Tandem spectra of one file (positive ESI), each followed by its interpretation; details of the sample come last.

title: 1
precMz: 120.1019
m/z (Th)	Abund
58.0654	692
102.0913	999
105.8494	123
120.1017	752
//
Likely Methyldiethanolamine, CN(CCO)CCO (C5H13NO2, [M+H]+). tR 363 s.
Annotated peaks: 120.1017 precursor; 102.0913 C5H12NO+ (loss of H2O); 58.0654 C3H8N+ (loss of C2H6O2)
Structure candidates for C5H13NO2 [M+H]+, most likely first: Methyldiethanolamine, CN(CCO)CCO, p=70%; something else, p=30%

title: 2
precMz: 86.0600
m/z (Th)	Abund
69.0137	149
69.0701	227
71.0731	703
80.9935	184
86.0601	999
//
Best ion formula, uncertain: C4H8NO+. tR 363 s.

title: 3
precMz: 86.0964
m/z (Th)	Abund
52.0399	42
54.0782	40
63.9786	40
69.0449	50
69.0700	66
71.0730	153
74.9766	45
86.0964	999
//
C5H12N+; most likely C5H11N as [M+H]+. No structure assigned. tR 367 s.
Annotated peaks: 86.0964 precursor; 69.0700 C5H9+ (loss of NH3)
Structure candidates for C5H11N [M+H]+, most likely first: 3-methylbut-1-en-1-amine, CC(C)C=CN, p=13%; Piperidine, C1CCNCC1, p=8%; 3-methylbut-3-en-2-amine, C=C(C)C(C)N, p=8%; something else, p=71%

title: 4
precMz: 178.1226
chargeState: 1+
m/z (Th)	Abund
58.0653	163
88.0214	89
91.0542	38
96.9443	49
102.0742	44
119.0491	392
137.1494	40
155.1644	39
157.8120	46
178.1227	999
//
Best ion formula, uncertain: C11H16NO+. The call may need more than this one scan. tR 367 s.
Annotated peaks: 178.1227 precursor; 119.0491 C8H7O+ (loss of C3H9N); 91.0542 C7H7+ (loss of C4H9NO); 58.0653 C3H8N+
Structure candidates for C11H16NO [M]+, most likely first: trimethyl(phenacyl)azanium, C[N+](C)(C)CC(=O)c1ccccc1, p=28%; (2-formylphenyl)methyl-trimethylazanium, C[N+](C)(C)Cc1ccccc1C=O, p=17%; (3-formylphenyl)methyl-trimethylazanium, C[N+](C)(C)Cc1cccc(C=O)c1, p=5%; [(E)-2-(4-hydroxyphenyl)ethenyl]-trimethylazanium, C[N+](C)(C)C=Cc1ccc(O)cc1, p=4%; something else, p=46%

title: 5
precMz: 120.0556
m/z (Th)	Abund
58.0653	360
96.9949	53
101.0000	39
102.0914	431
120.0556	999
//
Best ion formula, uncertain: C6H6N3+. tR 367 s.

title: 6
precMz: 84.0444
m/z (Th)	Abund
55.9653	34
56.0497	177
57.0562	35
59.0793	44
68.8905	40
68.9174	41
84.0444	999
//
C4H6NO+; most likely C4H5NO as [M+H]+. No structure assigned. tR 369 s.

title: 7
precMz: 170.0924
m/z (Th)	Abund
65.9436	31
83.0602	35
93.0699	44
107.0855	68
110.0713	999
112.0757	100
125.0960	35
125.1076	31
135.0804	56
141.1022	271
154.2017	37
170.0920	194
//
Likely Histidine methyl ester, COC(=O)C(N)Cc1c[nH]cn1 (C7H11N3O2, [M+H]+). Class: Carboxylic acids and derivatives. tR 374 s.
Annotated peaks: 170.0920 precursor; 110.0713 C5H8N3+ histidine immonium
Structure candidates for C7H11N3O2 [M+H]+, most likely first: Histidine methyl ester, COC(=O)C(N)Cc1c[nH]cn1, p=73%; something else, p=27%

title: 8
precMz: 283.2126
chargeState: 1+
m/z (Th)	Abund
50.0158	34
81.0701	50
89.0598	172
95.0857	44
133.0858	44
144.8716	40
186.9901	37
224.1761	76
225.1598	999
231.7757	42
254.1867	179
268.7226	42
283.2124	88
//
Ranked ion formulas (unconfirmed): C14H27N4O2+, score 0.66. The first would be C14H26N4O2 as [M+H]+. Assuming C14H27N4O2+: peaks explained: 254.1867 C13H24N3O2+, 225.1598 C12H21N2O2+, 224.1761 C12H22N3O+, 95.0857 C7H11+, 81.0701 C6H9+. tR 375 s.

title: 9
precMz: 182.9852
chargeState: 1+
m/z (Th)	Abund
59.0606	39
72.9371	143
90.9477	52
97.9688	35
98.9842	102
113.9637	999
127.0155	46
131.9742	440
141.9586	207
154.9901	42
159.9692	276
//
Likely inorganic or metal-containing ion. tR 375 s.

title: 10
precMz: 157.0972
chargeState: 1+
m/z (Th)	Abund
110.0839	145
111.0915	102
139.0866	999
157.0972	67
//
C7H13N2O2+; most likely C7H12N2O2 as [M+H]+. No structure assigned. tR 375 s.
Annotated peaks: 157.0972 precursor; 139.0866 C7H11N2O+ (loss of H2O); 111.0915 C6H11N2+ (loss of CH2O2)

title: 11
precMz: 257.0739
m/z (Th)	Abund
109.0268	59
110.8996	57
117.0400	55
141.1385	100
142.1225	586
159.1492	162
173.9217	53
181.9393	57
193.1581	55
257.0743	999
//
No annotation. tR 376 s.

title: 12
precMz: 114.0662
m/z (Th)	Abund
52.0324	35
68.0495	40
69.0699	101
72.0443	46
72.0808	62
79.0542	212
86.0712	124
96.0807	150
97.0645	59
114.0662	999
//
C4H8N3O+; most likely C4H7N3O as [M+H]+. No structure assigned. tR 377 s.

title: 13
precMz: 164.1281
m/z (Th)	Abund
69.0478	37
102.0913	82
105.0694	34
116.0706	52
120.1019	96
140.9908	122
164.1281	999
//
C7H18NO3+; most likely C7H17NO3 as [M+H]+. No structure assigned. tR 379 s.
Annotated peaks: 164.1281 precursor; 120.1019 C5H14NO2+ (loss of C2H4O); 116.0706 C5H10NO2+ (loss of C2H8O); 102.0913 C5H12NO+ (loss of C2H6O2)

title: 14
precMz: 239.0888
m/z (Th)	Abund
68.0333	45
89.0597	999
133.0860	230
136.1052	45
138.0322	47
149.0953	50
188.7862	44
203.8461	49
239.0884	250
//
C10H16NaO5+; most likely C10H16O5 as [M+Na]+. No structure assigned. Another ion of the same compound would help confirm this. tR 379 s.
Annotated peaks: 239.0884 precursor; 133.0860 C6H13O3+; 89.0597 C4H9O2+

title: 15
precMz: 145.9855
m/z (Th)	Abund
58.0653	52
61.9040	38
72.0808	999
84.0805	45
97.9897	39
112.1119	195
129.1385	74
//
Unassigned. tR 380 s.

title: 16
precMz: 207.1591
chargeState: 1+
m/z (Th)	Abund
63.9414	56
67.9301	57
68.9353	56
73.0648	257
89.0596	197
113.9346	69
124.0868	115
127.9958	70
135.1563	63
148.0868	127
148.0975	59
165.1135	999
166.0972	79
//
C10H23O4+; most likely C10H22O4 as [M+H]+. No structure assigned. tR 381 s.

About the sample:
Species: Komagataella phaffii
MS platform: Q Exactive HF
Method: HILIC BEH Amide, positive mode, Q Exactive HF, ddMS2
Dataset: Komagataella phaffii metabolites BEH Amide 10mM HCOONH4 17min
